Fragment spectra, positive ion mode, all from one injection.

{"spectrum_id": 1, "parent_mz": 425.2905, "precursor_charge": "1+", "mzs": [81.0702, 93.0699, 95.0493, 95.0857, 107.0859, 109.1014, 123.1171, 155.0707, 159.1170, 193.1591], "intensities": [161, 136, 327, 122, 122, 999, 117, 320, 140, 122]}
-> Fragments with one fitting formula: 155.0707 C8H11O3+, 123.1171 C9H15+, 109.1014 C8H13+, 107.0859 C8H11+, 95.0857 C7H11+, 95.0493 C6H7O+, 93.0699 C7H9+, 81.0702 C6H9+. RT 9.6 min.

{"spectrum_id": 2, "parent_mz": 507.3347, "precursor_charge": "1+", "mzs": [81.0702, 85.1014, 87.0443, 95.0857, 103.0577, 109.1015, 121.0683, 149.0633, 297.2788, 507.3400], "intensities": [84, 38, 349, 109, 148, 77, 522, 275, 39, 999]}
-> Fragments with one fitting formula: 109.1015 C8H13+, 95.0857 C7H11+, 87.0443 C4H7O2+, 85.1014 C6H13+, 81.0702 C6H9+. RT 10.5 min.

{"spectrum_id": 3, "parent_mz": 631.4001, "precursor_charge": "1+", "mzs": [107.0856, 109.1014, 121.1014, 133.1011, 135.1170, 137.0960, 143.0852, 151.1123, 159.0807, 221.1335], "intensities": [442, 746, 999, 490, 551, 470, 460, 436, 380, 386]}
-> Fragments with one fitting formula: 151.1123 C10H15O+, 137.0960 C9H13O+, 135.1170 C10H15+, 121.1014 C9H13+, 109.1014 C8H13+, 107.0856 C8H11+. RT 10.1 min.

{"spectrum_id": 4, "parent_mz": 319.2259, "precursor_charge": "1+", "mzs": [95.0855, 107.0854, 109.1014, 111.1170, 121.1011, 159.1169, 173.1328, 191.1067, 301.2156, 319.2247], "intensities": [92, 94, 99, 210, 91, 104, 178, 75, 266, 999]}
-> Fragments with one fitting formula: 173.1328 C13H17+, 121.1011 C9H13+, 111.1170 C8H15+, 109.1014 C8H13+, 107.0854 C8H11+, 95.0855 C7H11+. RT 10.5 min.

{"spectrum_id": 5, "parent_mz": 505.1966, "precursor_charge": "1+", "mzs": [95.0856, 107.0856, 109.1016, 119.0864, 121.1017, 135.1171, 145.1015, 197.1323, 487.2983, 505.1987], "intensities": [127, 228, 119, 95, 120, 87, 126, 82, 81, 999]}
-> Fragments with one fitting formula: 135.1171 C10H15+, 121.1017 C9H13+, 109.1016 C8H13+, 107.0856 C8H11+, 95.0856 C7H11+. RT 9.6 min.

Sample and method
Source given for the study: environmental samples
Mass spectrometer: Q Exactive
Material: seawater dissolved organic matter
Method: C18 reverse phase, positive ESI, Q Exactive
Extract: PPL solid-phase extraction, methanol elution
Latitude and longitude as deposited: 34.85 N, 121.50 W
Study: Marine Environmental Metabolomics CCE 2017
